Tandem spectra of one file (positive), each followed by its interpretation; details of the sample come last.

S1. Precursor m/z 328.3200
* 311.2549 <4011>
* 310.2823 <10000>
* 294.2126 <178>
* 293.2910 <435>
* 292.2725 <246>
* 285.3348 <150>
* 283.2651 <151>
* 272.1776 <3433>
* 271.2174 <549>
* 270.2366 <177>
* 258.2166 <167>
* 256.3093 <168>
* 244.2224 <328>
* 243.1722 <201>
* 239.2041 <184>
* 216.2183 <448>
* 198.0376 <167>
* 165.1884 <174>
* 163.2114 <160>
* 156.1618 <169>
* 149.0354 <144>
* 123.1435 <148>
Ion formula probably C20H42NO2+. Some main peaks are unassigned, so the spectrum may be mixed. Retention 19.5 min.

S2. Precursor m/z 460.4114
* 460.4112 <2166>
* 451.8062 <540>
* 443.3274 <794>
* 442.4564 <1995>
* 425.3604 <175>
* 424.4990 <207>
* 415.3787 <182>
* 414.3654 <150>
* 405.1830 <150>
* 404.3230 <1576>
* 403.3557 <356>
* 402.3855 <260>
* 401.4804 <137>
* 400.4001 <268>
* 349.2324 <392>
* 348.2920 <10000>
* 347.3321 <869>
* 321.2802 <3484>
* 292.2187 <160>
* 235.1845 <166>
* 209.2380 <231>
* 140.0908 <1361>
Ion formula probably C30H54NO2+. This scan alone may not settle the call. Retention 19.9 min.

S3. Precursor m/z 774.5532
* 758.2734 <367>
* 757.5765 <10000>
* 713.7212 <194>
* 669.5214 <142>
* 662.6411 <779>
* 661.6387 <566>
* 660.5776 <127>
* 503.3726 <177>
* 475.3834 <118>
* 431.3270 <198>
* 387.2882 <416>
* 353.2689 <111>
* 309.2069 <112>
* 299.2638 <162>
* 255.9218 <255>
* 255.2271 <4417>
Composition C38H80NO14+; not identified further. This scan alone may not settle the call. Some main peaks are unassigned, so the spectrum may be mixed. Retention 19.7 min.

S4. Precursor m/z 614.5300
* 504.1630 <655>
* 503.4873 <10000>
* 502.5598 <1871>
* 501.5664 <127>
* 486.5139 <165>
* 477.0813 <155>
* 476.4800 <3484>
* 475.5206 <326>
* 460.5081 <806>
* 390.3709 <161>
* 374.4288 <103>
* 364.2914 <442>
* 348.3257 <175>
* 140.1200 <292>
Reads as inorganic or metal-containing ion. This scan alone may not settle the call. Retention 19.9 min.

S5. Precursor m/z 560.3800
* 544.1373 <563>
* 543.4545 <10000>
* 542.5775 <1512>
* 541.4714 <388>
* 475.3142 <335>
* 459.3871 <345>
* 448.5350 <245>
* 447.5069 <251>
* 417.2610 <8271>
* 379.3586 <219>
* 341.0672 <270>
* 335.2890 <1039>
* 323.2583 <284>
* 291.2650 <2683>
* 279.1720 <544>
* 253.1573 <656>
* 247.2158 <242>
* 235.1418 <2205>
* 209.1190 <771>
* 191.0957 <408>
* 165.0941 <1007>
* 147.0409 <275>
Ion formula probably C29H54NO9+. This scan alone may not settle the call. Some main peaks are unassigned, so the spectrum may be mixed. Retention 19.7 min.

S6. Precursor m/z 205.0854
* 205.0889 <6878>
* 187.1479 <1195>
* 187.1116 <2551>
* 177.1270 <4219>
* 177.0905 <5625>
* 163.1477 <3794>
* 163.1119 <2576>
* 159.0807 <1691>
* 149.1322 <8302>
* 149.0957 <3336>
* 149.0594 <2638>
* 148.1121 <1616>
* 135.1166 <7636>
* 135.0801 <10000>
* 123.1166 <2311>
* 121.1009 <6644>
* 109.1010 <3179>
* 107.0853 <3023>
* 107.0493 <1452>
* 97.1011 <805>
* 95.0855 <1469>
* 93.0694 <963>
Composition C12H13O3+; not identified further. Retention 20.0 min.

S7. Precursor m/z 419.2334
* 363.1710 <8667> [C20H28O4P+ loss of C4H8]
* 307.1086 <10000> [C16H20O4P+]
* 292.2017 <125>
* 251.0462 <3330> [C12H12O4P+]
* 109.1008 <140>
[M+H]+ of C24H35O4P; a weak lead is CC(C)(C)c1ccc(OP(=O)(O)Oc2ccccc2C(C)(C)C)c(C(C)(C)C)c1 or something close to it. Retention 19.6 min.
Ranked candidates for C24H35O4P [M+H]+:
CC(C)(C)c1ccc(OP(=O)(O)Oc2ccccc2C(C)(C)C)c(C(C)(C)C)c1 11%
CC(C)(C)c1ccc(OP(=O)(O)Oc2ccc(C(C)(C)C)cc2C(C)(C)C)cc1 (in silico) 5%
none of these 84%

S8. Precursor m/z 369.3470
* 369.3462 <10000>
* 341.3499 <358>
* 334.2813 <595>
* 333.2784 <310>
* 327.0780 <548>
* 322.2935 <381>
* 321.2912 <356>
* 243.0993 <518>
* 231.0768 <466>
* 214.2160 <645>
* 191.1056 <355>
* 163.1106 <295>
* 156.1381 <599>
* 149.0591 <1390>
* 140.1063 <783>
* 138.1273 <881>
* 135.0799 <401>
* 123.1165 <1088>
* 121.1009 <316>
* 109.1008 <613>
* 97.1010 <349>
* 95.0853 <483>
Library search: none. No formula scored well. Fragments with one fitting formula: 138.1273 C9H16N+, 123.1165 C9H15+, 121.1009 C9H13+, 109.1008 C8H13+, 97.1010 C7H13+, 95.0853 C7H11+. Retention 19.6 min.

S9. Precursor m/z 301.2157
* 301.2154 <5034> [C20H29O2+ precursor]
* 283.2051 <126>
* 245.1532 <141>
* 231.1378 <103>
* 227.1431 <123>
* 217.1218 <10000> [C14H17O2+ loss of C6H12]
* 216.1141 <538>
* 215.1060 <154>
* 199.1115 <128>
* 189.1288 <133>
* 189.0907 <3242> [C12H13O2+]
* 188.0829 <1088> [C12H12O2+•]
* 175.1114 <113>
* 161.0957 <149>
* 149.0594 <355>
* 140.1431 <268>
* 135.0802 <165>
Likely formula C20H28O2 ([M+H]+, ion C20H29O2+). Retention 19.9 min.

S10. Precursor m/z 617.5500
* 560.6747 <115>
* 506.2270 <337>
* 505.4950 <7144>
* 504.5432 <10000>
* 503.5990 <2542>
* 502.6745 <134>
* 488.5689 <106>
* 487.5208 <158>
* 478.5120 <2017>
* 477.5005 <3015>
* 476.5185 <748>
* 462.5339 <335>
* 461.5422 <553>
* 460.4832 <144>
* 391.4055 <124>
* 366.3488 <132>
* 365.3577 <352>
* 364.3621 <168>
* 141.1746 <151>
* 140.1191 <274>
Reads as inorganic or metal-containing ion. Retention 19.8 min.

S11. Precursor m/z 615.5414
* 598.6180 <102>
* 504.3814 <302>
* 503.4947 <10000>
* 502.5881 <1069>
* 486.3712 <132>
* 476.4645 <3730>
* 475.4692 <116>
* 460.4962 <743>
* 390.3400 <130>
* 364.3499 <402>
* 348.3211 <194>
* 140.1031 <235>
Reads as inorganic or metal-containing ion. This scan alone may not settle the call. Retention 19.7 min.

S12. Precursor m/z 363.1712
* 363.1714 <2874> [C20H28O4P+ precursor]
* 307.1088 <10000> [C16H20O4P+ loss of C4H8]
* 251.0464 <9658> [C12H12O4P+]
Likely formula C20H27O4P ([M+H]+, ion C20H28O4P+). Retention 19.8 min.
Ranked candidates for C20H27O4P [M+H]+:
bis(4-tert-butylphenyl) hydrogen phosphate, CC(C)(C)c1ccc(OP(=O)(O)Oc2ccc(C(C)(C)C)cc2)cc1 28%
bis(2-tert-butylphenyl) hydrogen phosphate, CC(C)(C)c1ccccc1OP(=O)(O)Oc1ccccc1C(C)(C)C 8%
none of these 64%

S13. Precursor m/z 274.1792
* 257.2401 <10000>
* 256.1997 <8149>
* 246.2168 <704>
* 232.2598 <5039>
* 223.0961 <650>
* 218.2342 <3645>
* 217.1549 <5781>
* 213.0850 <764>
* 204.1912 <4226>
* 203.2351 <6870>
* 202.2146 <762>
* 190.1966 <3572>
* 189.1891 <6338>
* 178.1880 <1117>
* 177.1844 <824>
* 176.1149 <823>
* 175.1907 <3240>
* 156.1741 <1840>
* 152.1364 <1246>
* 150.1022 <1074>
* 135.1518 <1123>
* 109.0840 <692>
Ion formula probably C17H24NO2+. This scan alone may not settle the call. Some main peaks are unassigned, so the spectrum may be mixed. Retention 19.6 min.

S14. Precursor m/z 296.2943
* 296.2942 <10000> [C19H38NO+ precursor]
* 279.2308 <1738>
* 265.2632 <2742>
* 255.1373 <573>
* 251.2357 <681> [C17H31O+ loss of C2H7N]
* 225.2320 <3718>
* 177.1631 <801>
* 165.1632 <530> [C12H21+]
* 163.1484 <644>
* 151.1474 <892> [C11H19+]
* 149.1324 <807> [C11H17+]
* 149.0591 <2070>
* 137.1322 <1118> [C10H17+]
* 135.1166 <850> [C10H15+]
* 135.0799 <1174>
* 123.1165 <1978> [C9H15+]
* 121.1004 <823> [C9H13+]
* 111.1166 <1237> [C8H15+]
* 109.1009 <1956> [C8H13+]
* 107.0856 <538> [C8H11+]
* 97.1009 <2471> [C7H13+]
* 95.0853 <2115> [C7H11+]
Likely formula C19H34O ([M+NH4]+, ion C19H38NO+). Retention 19.5 min.

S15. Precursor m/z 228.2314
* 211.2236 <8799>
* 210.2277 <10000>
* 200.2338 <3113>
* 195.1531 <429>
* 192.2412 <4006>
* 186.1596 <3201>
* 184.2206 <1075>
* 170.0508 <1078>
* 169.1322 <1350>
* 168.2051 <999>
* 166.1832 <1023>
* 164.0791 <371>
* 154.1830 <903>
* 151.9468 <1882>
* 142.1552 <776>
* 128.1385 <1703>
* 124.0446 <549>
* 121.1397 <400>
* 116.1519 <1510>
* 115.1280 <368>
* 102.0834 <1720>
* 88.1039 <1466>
Ion formula probably C14H30NO+. Some main peaks are unassigned, so the spectrum may be mixed. Retention 19.6 min.

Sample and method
Source: Homo sapiens
Mass spectrometer: LTQ Orbitrap Velos
Study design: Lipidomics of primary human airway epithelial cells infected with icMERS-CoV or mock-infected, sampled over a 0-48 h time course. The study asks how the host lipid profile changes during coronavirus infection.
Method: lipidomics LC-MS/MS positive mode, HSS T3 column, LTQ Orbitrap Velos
Treatment: mock infection
Material: primary human airway epithelial cells
Time: 0 h
Title: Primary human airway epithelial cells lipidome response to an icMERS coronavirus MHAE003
